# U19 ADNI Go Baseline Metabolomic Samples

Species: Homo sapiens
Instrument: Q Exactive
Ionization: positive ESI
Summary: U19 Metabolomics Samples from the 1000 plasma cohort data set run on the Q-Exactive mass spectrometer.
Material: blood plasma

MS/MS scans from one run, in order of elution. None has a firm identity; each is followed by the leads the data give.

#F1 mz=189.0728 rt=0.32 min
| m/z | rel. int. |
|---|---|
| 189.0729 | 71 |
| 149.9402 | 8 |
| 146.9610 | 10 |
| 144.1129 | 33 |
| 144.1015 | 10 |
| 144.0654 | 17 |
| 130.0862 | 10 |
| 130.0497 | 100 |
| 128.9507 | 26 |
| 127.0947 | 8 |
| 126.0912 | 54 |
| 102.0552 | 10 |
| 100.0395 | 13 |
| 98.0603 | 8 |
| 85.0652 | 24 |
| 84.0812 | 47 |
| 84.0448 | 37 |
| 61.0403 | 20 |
Low-mass fragments fit 144.0654 C6H10NO3+, 130.0497 C5H8NO3+. Formula: undetermined. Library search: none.

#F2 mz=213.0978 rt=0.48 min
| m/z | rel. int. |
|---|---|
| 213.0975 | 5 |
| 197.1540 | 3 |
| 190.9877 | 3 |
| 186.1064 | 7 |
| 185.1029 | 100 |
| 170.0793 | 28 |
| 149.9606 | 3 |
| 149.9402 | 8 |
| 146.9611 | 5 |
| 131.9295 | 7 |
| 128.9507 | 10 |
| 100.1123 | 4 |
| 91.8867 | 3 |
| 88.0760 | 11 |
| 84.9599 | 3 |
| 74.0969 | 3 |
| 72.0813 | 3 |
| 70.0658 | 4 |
[M+H]+ of C8H12N4O3; best candidate, uncertain: CN(C=O)c1c(N)n(C)c(=O)n(C)c1=O.
Peak formulas, by exact mass: 213.0975 precursor | 185.1029 C7H13N4O2+ (CO lost) | 170.0793 C6H10N4O2+• | 88.0760 C4H10NO+
Ranked candidates for C8H12N4O3 [M+H]+: CN(C=O)c1c(N)n(C)c(=O)n(C)c1=O: 64% | other: 36%

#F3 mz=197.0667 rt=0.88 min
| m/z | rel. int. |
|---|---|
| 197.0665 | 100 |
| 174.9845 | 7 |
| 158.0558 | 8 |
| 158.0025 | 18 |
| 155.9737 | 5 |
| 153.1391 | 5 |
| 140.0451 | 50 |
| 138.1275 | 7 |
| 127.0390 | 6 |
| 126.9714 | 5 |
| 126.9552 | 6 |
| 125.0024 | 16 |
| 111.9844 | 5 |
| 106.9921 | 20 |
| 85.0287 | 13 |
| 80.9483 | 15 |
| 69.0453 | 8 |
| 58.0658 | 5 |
Ion C7H9N4O3+, likely [M+H]+ of C7H8N4O3; structure open.

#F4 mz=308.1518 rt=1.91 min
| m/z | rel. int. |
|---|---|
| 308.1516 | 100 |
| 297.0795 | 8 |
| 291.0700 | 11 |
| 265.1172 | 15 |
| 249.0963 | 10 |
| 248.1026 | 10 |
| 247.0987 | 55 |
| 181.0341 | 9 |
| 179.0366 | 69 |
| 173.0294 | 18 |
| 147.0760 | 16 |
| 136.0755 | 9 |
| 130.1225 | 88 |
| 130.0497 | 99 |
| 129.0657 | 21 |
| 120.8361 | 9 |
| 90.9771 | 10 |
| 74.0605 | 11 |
The ion is C16H23ClN3O+. Likely class: Quinolines and derivatives.
Peak formulas, by exact mass: 308.1516 precursor | 247.0987 C14H16ClN2+ (C2H7NO lost) | 179.0366 C9H8ClN2+ | 136.0755 C8H10NO+ | 130.1225 C7H16NO+ | 74.0605 C3H8NO+

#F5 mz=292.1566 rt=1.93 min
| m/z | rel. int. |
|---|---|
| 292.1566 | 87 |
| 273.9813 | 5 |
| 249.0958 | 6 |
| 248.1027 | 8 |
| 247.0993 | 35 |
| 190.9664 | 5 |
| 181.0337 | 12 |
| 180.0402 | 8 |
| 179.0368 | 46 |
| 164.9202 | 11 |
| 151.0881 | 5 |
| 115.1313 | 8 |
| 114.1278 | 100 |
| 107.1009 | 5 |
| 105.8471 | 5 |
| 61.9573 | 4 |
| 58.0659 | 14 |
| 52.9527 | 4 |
Precursor loses C2H7N to 247.0993. Low-mass fragments fit 114.1278 C7H16N+. Formula candidates: C13H26NO4S+ 0.29. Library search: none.

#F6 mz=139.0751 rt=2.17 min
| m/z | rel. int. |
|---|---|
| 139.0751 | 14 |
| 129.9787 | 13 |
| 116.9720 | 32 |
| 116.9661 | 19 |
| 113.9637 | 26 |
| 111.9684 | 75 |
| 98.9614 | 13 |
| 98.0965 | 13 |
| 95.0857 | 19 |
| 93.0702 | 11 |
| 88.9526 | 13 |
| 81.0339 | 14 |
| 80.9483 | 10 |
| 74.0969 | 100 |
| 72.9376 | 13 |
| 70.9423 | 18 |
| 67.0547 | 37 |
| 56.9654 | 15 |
Ion C8H11O2+, likely [M+H]+ of C8H10O2; structure open. Some main peaks are unassigned, so the spectrum may be mixed.

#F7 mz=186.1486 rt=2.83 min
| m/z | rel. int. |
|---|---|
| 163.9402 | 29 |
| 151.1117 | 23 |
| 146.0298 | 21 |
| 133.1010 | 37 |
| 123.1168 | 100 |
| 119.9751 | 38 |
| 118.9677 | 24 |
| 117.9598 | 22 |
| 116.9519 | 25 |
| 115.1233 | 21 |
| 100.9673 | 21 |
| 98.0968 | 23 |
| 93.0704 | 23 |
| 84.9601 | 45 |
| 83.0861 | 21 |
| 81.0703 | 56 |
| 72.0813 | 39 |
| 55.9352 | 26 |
The ion is C10H20NO2+.

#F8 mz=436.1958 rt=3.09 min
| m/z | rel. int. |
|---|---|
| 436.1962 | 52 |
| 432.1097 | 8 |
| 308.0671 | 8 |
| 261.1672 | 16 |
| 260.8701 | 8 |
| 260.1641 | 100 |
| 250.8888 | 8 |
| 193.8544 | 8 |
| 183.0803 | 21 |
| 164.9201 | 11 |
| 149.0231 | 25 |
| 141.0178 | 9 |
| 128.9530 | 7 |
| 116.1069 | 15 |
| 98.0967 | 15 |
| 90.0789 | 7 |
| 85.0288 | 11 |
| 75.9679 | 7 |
Likely Propranolol glucuronide, CC(C)NCC(COc1cccc2ccccc12)OC1OC(C(=O)O)C(O)C(O)C1O or a close isomer (C22H29NO8, [M+H]+).
Peak formulas, by exact mass: 436.1962 precursor | 260.1641 C16H22NO2+ | 183.0803 C13H11O+ | 149.0231 C8H5O3+ | 141.0178 C6H5O4+ | 116.1069 C6H14NO+ | 98.0967 C6H12N+ | 85.0288 C4H5O2+
Ranked candidates for C22H29NO8 [M+H]+: Propranolol glucuronide, CC(C)NCC(COc1cccc2ccccc12)OC1OC(C(=O)O)C(O)C(O)C1O: 75% | other: 25%

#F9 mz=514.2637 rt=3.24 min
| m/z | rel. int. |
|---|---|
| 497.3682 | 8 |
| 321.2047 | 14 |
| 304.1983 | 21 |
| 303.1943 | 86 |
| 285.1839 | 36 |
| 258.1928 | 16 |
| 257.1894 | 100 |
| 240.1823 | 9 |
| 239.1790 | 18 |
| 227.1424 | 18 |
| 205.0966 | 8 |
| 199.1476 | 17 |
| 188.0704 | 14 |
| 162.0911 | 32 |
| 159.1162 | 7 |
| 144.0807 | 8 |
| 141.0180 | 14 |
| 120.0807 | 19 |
The ion is C25H40NO10+. This scan alone may not settle the call.
Peak formulas, by exact mass: 303.1943 C19H27O3+ | 285.1839 C19H25O2+ | 257.1894 C18H25O+ | 239.1790 C18H23+ | 227.1424 C16H19O+ | 199.1476 C15H19+ | 188.0704 C11H10NO2+ | 162.0911 C10H12NO+ | 159.1162 C12H15+ | 141.0180 C6H5O4+

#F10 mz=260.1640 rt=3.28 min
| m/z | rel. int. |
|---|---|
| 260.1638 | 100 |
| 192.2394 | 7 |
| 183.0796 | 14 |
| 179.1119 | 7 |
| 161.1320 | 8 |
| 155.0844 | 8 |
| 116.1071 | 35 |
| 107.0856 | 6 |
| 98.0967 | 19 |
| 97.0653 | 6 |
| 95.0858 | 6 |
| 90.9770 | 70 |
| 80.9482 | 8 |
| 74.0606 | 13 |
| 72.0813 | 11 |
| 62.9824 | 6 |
Ion C16H22NO2+, likely [M+H]+ of C16H21NO2; structure open.

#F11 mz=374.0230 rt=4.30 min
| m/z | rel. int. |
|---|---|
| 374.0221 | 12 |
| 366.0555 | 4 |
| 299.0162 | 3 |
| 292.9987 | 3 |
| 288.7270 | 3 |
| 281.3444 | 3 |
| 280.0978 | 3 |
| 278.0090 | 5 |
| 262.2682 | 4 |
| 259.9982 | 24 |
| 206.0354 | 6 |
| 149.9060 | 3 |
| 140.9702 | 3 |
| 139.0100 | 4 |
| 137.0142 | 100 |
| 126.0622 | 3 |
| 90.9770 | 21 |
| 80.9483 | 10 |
[M+Na]+ of C14H13N3O4S2, probably Meloxicam, Cc1cnc(NC(=O)C2=C(O)c3ccccc3S(=O)(=O)N2C)s1. Likely class: Benzothiazines. This ion alone may not settle the call.
Peak formulas, by exact mass: 374.0221 precursor | 259.9982 C10H7NNaO4S+ | 137.0142 C4H6N2NaS+

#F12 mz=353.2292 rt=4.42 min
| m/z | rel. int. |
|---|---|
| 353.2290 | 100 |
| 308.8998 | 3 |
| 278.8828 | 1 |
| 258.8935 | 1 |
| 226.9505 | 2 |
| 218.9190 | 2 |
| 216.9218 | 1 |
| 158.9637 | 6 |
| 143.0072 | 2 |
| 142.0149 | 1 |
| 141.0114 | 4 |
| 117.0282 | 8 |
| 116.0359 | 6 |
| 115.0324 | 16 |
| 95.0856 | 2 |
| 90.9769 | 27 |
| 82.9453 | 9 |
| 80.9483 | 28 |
The ion is C18H34NaO5+. This ion alone may not settle the call.

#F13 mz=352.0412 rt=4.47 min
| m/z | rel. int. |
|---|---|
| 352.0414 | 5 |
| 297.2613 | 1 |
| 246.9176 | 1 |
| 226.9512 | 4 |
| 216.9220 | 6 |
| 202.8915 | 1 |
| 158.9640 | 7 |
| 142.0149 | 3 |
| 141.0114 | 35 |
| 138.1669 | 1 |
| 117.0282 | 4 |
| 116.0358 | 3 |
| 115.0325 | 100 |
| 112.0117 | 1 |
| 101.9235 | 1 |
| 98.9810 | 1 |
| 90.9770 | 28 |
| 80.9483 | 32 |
[M+H]+ of C14H13N3O4S2, probably Meloxicam, Cc1cnc(NC(=O)C2=C(O)c3ccccc3S(=O)(=O)N2C)s1. Likely class: Benzothiazines.
Peak formulas, by exact mass: 352.0414 precursor | 141.0114 C5H5N2OS+ (*C(=O)Nc1ncc(C)s1) | 115.0325 C4H7N2S+ (*Nc1ncc(C)s1)
Ranked candidates for C14H13N3O4S2 [M+H]+: Meloxicam, Cc1cnc(NC(=O)C2=C(O)c3ccccc3S(=O)(=O)N2C)s1: 86% | CN1C(C(=O)N=c2sccn2C)=C(O)c2ccccc2S1(=O)=O (in silico): 3% | other: 11%

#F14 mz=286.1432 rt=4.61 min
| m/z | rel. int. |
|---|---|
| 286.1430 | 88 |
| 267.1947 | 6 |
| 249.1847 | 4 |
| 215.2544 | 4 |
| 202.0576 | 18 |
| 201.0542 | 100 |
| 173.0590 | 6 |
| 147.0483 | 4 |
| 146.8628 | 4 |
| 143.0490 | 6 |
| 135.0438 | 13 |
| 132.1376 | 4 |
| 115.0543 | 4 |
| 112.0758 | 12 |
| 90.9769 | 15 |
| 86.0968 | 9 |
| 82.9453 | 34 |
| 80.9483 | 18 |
[M+H]+ of C17H19NO3, probably Piperine, O=C(C=CC=Cc1ccc2c(c1)OCO2)N1CCCCC1. Likely class: Benzodioxoles.
Peak formulas, by exact mass: 286.1430 precursor | 201.0542 C12H9O3+ (*C(=O)C=CC=Cc1ccc2c(c1)OCO2) | 173.0590 C11H9O2+ (*C=CC=Cc1ccc2c(c1)OCO2) | 143.0490 C10H7O+ | 135.0438 C8H7O2+ | 115.0543 C9H7+ | 112.0758 C6H10NO+ (*C(=O)N1CCCCC1) | 86.0968 C5H12N+ (*N1CCCCC1)
Ranked candidates for C17H19NO3 [M+H]+: Piperine, O=C(C=CC=Cc1ccc2c(c1)OCO2)N1CCCCC1: 88% | other: 12%

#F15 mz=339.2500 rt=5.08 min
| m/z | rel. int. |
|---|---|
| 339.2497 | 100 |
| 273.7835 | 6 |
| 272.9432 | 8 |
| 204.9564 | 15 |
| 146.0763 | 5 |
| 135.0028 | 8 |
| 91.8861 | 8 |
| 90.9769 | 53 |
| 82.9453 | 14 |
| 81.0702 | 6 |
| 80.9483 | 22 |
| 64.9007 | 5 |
The ion is C18H36NaO4+. This scan alone may not settle the call. Some main peaks are unassigned, so the spectrum may be mixed.

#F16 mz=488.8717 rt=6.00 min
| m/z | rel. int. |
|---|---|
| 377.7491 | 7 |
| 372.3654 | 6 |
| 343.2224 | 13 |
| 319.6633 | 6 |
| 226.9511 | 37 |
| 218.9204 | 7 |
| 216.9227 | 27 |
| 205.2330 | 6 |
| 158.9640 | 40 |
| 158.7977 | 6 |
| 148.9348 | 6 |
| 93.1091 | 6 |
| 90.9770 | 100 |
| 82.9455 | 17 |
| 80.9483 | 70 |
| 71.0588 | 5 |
Likely inorganic or metal-containing ion.

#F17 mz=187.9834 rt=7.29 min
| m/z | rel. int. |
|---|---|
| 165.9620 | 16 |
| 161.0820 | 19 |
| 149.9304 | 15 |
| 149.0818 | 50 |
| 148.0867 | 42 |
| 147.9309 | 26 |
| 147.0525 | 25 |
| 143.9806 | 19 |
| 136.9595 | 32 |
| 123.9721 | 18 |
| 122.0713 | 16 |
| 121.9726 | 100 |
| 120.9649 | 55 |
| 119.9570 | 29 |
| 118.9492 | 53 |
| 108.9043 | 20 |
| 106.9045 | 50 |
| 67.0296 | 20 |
Likely inorganic or metal-containing ion.

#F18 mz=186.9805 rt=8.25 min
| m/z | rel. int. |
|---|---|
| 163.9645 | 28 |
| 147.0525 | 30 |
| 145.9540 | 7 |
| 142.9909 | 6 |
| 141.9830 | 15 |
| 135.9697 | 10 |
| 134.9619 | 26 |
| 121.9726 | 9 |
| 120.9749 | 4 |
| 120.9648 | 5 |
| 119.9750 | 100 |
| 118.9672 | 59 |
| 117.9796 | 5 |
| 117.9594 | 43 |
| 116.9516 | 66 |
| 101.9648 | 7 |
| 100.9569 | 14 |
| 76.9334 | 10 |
Likely inorganic or metal-containing ion.
